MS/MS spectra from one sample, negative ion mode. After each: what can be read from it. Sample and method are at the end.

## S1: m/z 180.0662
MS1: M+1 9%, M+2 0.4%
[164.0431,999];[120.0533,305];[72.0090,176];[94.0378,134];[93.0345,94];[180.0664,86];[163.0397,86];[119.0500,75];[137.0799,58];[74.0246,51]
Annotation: The ion is C9H10NO3-. Much of the strong signal is not assigned to this ion. RT = 1.0 min CE 30.

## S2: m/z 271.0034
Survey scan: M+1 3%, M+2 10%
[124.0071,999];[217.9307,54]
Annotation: Ion formula probably C4H12N2NaO6S2-. Another ion of the same compound would help confirm this. (p = 0.87). RT = 0.8 min CE 30.
Peak formulas, by exact mass: 124.0071 C2H6NO3S-

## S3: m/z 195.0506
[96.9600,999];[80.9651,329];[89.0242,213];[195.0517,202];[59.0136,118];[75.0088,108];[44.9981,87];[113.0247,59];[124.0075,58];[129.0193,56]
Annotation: The ion is C6H11O7-. Much of the strong signal is not assigned to this ion. The spectrum may be mixed. RT = 0.9 min CE 30.

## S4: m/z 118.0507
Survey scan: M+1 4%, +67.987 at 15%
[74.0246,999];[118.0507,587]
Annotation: [M-H]- of C4H9NO3; best candidate, uncertain: threonine, CC(O)C(N)C(=O)O. Class: Carboxylic acids and derivatives. (p = 0.70). RT = 0.8 min CE 30.
Peak formulas, by exact mass: 74.0246 C2H4NO2- (C2H4O lost); 118.0507 C4H8NO3- precursor
Structure candidates for C4H9NO3 [M-H]-, most likely first: threonine, CC(O)C(N)C(=O)O (70%); not listed (30%)

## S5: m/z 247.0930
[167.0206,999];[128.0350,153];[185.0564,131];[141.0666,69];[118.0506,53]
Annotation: Ion formula probably C9H15N2O6-. Much of the strong signal is not assigned to this ion. The spectrum may be mixed. RT = 0.8 min CE 30.

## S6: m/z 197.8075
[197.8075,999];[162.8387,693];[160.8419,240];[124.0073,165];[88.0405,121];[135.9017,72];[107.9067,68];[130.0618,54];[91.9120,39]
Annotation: Likely inorganic or metal-containing ion. (p = 0.80). RT = 0.9 min CE 30.

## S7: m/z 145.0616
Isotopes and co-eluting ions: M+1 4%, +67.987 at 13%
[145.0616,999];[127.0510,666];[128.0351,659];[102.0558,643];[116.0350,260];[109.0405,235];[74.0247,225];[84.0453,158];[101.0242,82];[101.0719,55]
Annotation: [M-H]- of C5H10N2O3; best candidate, uncertain: Glutamine, NC(=O)CCC(N)C(=O)O. Class: Carboxylic acids and derivatives. (p = 0.58). RT = 0.9 min CE 30.
Peak formulas, by exact mass: 74.0247 C2H4NO2- (C3H5NO lost); 84.0453 C4H6NO- (CH3NO2 lost); 101.0242 C4H5O3- (CH4N2 lost); 101.0719 C4H9N2O- (CO2 lost); 102.0558 C4H8NO2- (HNCO lost); 109.0405 C5H5N2O- (2 H2O lost); 116.0350 C4H6NO3- (CH3N lost); 127.0510 C5H7N2O2- (H2O lost); 128.0351 C5H6NO3- (NH3 lost); 145.0616 C5H9N2O3- precursor
Structure candidates for C5H10N2O3 [M-H]-, most likely first: Glutamine, NC(=O)CCC(N)C(=O)O (58%); not listed (42%)

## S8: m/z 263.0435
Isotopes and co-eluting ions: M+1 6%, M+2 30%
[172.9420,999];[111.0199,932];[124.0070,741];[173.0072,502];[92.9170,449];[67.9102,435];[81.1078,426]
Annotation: The ion is C9H12ClN2O5-. This scan alone may not settle the call. Much of the strong signal is not assigned to this ion. RT = 0.9 min CE 30.

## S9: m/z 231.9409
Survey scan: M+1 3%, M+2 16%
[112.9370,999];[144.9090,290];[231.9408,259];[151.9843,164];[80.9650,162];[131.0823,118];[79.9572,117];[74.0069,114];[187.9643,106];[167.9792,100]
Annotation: Tentatively 3-(Sulfodisulfanyl)-alanine, NC(CSSS(=O)(=O)O)C(=O)O or a related isomer (C3H7NO5S3, [M-H]-). Class: Carboxylic acids and derivatives. (p = 0.50). RT = 0.8 min CE 30.
Peak formulas, by exact mass: 74.0069 C2H4NS-; 80.9650 HO3S-; 112.9370 HO3S2-; 144.9090 HO3S3- (C3H5NO2 lost); 151.9843 C3H6NO2S2- (SO3 lost); 167.9792 C3H6NO3S2- (O2S lost); 231.9408 C3H6NO5S3- precursor
Structure candidates for C3H7NO5S3 [M-H]-, most likely first: 3-(Sulfodisulfanyl)-alanine, NC(CSSS(=O)(=O)O)C(=O)O (40%); not listed (60%)

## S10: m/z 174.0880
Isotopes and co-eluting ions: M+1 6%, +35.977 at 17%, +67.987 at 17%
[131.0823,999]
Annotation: Likely Citrulline, NC(=O)NCCCC(N)C(=O)O (C6H13N3O3, [M-H]-). Class: Carboxylic acids and derivatives. (p = 0.75). RT = 0.8 min CE 30.
Peak formulas, by exact mass: 131.0823 C5H11N2O2- (HNCO lost)
Structure candidates for C6H13N3O3 [M-H]-, most likely first: Citrulline, NC(=O)NCCCC(N)C(=O)O (75%); not listed (25%)

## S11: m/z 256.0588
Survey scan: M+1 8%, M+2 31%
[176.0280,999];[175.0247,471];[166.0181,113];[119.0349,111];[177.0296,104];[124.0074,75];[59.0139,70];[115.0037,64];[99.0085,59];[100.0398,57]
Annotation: The ion is C8H15ClNO6-. This scan alone may not settle the call. Much of the strong signal is not assigned to this ion. RT = 0.9 min CE 30.

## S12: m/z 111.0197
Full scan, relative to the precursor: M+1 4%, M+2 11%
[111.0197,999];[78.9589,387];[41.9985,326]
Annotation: C4H3N2O2-; most likely C4H4N2O2 as [M-H]-. No structure assigned. RT = 0.8 min CE 30.

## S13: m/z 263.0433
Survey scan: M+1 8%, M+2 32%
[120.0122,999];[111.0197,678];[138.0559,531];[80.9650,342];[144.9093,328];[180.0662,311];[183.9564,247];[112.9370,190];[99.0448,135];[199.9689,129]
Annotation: The ion is C9H12ClN2O5-. This scan alone may not settle the call. RT = 1.0 min CE 30.

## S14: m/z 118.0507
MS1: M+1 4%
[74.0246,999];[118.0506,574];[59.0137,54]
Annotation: [M-H]- of C4H9NO3; best candidate, uncertain: threonine, CC(O)C(N)C(=O)O. Class: Carboxylic acids and derivatives. (p = 0.70). RT = 0.9 min CE 30.
Peak formulas, by exact mass: 59.0137 C2H3O2- (C2H5NO lost); 74.0246 C2H4NO2- (C2H4O lost); 118.0506 C4H8NO3- precursor
Structure candidates for C4H9NO3 [M-H]-, most likely first: threonine, CC(O)C(N)C(=O)O (70%); not listed (30%)

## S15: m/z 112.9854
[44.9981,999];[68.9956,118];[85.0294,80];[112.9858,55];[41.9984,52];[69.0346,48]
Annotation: C2F3O2-; most likely C2HF3O2 as [M-H]-. No structure assigned. Much of the strong signal is not assigned to this ion. RT = 0.9 min CE 30.

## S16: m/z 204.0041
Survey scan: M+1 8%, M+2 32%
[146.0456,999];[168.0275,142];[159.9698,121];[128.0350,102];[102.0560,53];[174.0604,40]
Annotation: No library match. Formula: undetermined. Precursor loses HCl to 168.0275. RT = 0.9 min CE 30.

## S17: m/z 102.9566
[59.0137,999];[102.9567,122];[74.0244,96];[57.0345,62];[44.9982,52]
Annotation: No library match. Formula: undetermined. The spectrum may be mixed. RT = 0.9 min CE 30.

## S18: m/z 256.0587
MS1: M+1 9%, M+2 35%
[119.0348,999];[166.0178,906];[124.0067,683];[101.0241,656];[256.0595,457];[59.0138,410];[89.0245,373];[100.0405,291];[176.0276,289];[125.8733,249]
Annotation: Tentatively N-acetylglucosamine, CC(=O)NC1C(O)OC(CO)C(O)C1O or a related isomer (C8H15NO6, [M+Cl]-). Class: Organooxygen compounds. (p = 0.57). RT = 0.8 min CE 30.
Peak formulas, by exact mass: 59.0138 C2H3O2-; 89.0245 C3H5O3-; 100.0405 C4H6NO2-; 101.0241 C4H5O3-; 119.0348 C4H7O4-; 256.0595 C8H15ClNO6- precursor
Structure candidates for C8H15NO6 [M+Cl]-, most likely first: N-acetylglucosamine, CC(=O)NC1C(O)OC(CO)C(O)C1O (35%); N-Acetyl-D-Mannosamine, CC(=O)NC(C=O)C(O)C(O)C(O)CO (15%); CN(C=O)C1C(O)OC(CO)C(O)C1O (4%); not listed (46%)

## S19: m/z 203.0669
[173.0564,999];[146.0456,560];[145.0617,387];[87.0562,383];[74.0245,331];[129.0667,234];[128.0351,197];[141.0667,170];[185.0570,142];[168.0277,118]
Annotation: Tentatively 2-[[(2S)-2-acetamido-3-hydroxypropanoyl]amino]acetic acid, CC(=O)NC(CO)C(=O)NCC(=O)O or a related isomer (C7H12N2O5, [M-H]-). Class: Carboxylic acids and derivatives. (p = 0.52). RT = 0.9 min CE 30.
Peak formulas, by exact mass: 74.0245 C2H4NO2-; 87.0562 C3H7N2O-; 128.0351 C5H6NO3- (C2H5NO2 lost); 129.0667 C5H9N2O2- (C2H2O3 lost); 141.0667 C6H9N2O2- (CH2O3 lost); 145.0617 C5H9N2O3- (C2H2O2 lost); 146.0456 C5H8NO4- (C2H3NO lost); 173.0564 C6H9N2O4- (CH2O lost); 185.0570 C7H9N2O4- (H2O lost)
Structure candidates for C7H12N2O5 [M-H]-, most likely first: 2-[[(2S)-2-acetamido-3-hydroxypropanoyl]amino]acetic acid, CC(=O)NC(CO)C(=O)NCC(=O)O (52%); 2-[(2-acetamidoacetyl)amino]-3-hydroxypropanoic acid, CC(=O)NCC(=O)NC(CO)C(=O)O (4%); not listed (44%)

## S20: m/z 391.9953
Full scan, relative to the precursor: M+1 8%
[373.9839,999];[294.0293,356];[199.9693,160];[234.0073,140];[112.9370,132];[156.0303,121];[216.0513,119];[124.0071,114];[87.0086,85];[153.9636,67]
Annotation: Ion formula probably C9H14NO12S2-. (p = 0.56). RT = 0.8 min CE 30.
Peak formulas, by exact mass: 87.0086 C3H3O3-; 112.9370 HO3S2-; 124.0071 C2H6NO3S-; 156.0303 C6H6NO4-; 199.9693 C3H6NO5S2-; 216.0513 C8H10NO6-; 234.0073 C7H8NO6S-; 373.9839 C9H12NO11S2- (H2O lost)

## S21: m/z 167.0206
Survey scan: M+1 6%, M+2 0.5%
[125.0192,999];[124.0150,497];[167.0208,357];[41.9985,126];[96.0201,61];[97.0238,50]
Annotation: Likely Uric acid, O=c1[nH]c(=O)c2[nH]c(O)nc2[nH]1 (C5H4N4O3, [M-H]-). Much of the strong signal is not assigned to this ion. RT = 0.9 min CE 30.

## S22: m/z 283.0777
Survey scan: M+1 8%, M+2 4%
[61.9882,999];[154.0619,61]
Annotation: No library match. Candidate ion formulas, none certain: C8H15N2O9- 0.66. RT = 0.9 min CE 30.

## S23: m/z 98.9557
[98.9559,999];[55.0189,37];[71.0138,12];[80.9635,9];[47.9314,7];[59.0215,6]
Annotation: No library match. Formula: undetermined. RT = 0.9 min CE 30.

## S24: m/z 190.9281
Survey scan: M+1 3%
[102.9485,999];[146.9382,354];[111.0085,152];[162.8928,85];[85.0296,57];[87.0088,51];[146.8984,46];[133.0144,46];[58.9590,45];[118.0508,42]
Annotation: Likely inorganic or metal-containing ion. (p = 0.80). RT = 0.9 min CE 30.

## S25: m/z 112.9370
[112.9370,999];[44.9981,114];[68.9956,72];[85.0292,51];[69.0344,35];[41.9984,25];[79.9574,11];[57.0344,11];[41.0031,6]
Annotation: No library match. Formula: undetermined. RT = 1.0 min CE 30.

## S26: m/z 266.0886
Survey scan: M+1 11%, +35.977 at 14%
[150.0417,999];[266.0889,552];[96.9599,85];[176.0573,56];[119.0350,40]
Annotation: Likely 2'-Deoxyguanosine, N=c1nc(O)c2ncn(C3CC(O)C(CO)O3)c2[nH]1 (C10H13N5O4, [M-H]-). Class: Purine nucleosides. (p = 0.78). RT = 1.0 min CE 30.
Peak formulas, by exact mass: 119.0350 C4H7O4-; 150.0417 C5H4N5O-; 176.0573 C7H6N5O- (C3H6O3 lost); 266.0889 C10H12N5O4- precursor
Structure candidates for C10H13N5O4 [M-H]-, most likely first: 2'-Deoxyguanosine, N=c1nc(O)c2ncn(C3CC(O)C(CO)O3)c2[nH]1 (78%); not listed (22%)

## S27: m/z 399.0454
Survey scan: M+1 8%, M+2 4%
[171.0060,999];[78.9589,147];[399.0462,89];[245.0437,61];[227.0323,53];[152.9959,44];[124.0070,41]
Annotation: [M-H]- of C9H22O13P2; best candidate, uncertain: bis(glycerophospho)glycerol, O=P(O)(OCC(O)CO)OCC(O)COP(=O)(O)OCC(O)CO. (p = 0.64). RT = 0.8 min CE 30.
Peak formulas, by exact mass: 78.9589 O3P-; 152.9959 C3H6O5P-; 171.0060 C3H8O6P-; 227.0323 C6H12O7P-; 399.0462 C9H21O13P2- precursor
Structure candidates for C9H22O13P2 [M-H]-, most likely first: bis(glycerophospho)glycerol, O=P(O)(OCC(O)CO)OCC(O)COP(=O)(O)OCC(O)CO (64%); O=P(O)(OCC(O)CO)OP(=O)(OCC(O)CO)OCC(O)CO (3%); not listed (33%)

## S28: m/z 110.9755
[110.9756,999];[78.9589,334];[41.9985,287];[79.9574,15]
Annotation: The ion is CH3O4S-. This scan alone may not settle the call. The spectrum may be mixed. RT = 0.8 min CE 30.

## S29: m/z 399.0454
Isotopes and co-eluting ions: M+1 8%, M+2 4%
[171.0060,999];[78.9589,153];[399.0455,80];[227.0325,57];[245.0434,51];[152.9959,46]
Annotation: [M-H]- of C9H22O13P2; best candidate, uncertain: bis(glycerophospho)glycerol, O=P(O)(OCC(O)CO)OCC(O)COP(=O)(O)OCC(O)CO. (p = 0.64). RT = 0.9 min CE 30.
Peak formulas, by exact mass: 78.9589 O3P-; 152.9959 C3H6O5P-; 171.0060 C3H8O6P-; 227.0325 C6H12O7P-; 245.0434 C6H14O8P-; 399.0455 C9H21O13P2- precursor
Structure candidates for C9H22O13P2 [M-H]-, most likely first: bis(glycerophospho)glycerol, O=P(O)(OCC(O)CO)OCC(O)COP(=O)(O)OCC(O)CO (64%); O=P(O)(OCC(O)CO)OP(=O)(OCC(O)CO)OCC(O)CO (3%); not listed (33%)

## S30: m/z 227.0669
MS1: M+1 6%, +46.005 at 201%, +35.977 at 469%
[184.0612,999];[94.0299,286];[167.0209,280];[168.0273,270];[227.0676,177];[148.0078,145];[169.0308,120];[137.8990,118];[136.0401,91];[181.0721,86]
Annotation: Tentatively deoxyuridine, O=c1ccn(C2CC(O)C(CO)O2)c(=O)[nH]1 or a related isomer (C9H12N2O5, [M-H]-). (p = 0.60). RT = 0.8 min CE 30.
Peak formulas, by exact mass: 94.0299 C5H4NO-; 136.0401 C7H6NO2- (C2H5NO3 lost); 184.0612 C8H10NO4- (HNCO lost); 227.0676 C9H11N2O5- precursor
Structure candidates for C9H12N2O5 [M-H]-, most likely first: deoxyuridine, O=c1ccn(C2CC(O)C(CO)O2)c(=O)[nH]1 (39%); O=c1ccn(C2COC(CO)C2O)c(=O)[nH]1 (6%); not listed (55%)

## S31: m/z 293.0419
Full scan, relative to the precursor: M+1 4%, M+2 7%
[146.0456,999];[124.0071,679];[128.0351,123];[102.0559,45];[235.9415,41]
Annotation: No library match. Formula: undetermined. RT = 0.8 min CE 30.

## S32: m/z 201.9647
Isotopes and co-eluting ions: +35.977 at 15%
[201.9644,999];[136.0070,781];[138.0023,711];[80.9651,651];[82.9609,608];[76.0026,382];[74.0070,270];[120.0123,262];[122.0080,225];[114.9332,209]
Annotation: Ion formula probably C3H5FNO4S2-. (p = 0.89). RT = 0.9 min CE 30.
Peak formulas, by exact mass: 74.0070 C2H4NS-; 80.9651 HO3S-; 82.9609 FO2S-; 114.9332 FO2S2- (C3H5NO2 lost); 122.0080 C3H5FNOS- (SO3 lost); 138.0023 C3H5FNO2S- (O2S lost); 201.9644 C3H5FNO4S2- precursor

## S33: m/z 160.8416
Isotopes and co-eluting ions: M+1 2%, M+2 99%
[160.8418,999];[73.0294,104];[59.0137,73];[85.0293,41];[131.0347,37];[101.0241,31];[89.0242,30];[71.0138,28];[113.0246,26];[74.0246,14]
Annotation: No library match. Formula: undetermined. RT = 0.9 min CE 30.

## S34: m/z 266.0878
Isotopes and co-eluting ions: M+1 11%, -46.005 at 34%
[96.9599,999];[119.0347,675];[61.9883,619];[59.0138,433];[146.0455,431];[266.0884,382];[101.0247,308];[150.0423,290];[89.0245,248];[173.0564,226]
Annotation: The ion is C9H16NO8-. (p = 0.95). RT = 0.9 min CE 30.
Peak formulas, by exact mass: 59.0138 C2H3O2-; 89.0245 C3H5O3-; 101.0247 C4H5O3-; 119.0347 C4H7O4-; 146.0455 C5H8NO4-; 266.0884 C9H16NO8- precursor

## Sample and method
Species: Mus musculus
Mass spectrometer: Thermo Orbitrap Exploris 120
Run details: time: 8 weeks; extract: 80% methanol-water; dose: 12 mg/kg; strain: C57BL/6J; treatment: sodium fluoride (gavage); material: ileal contents
Dataset: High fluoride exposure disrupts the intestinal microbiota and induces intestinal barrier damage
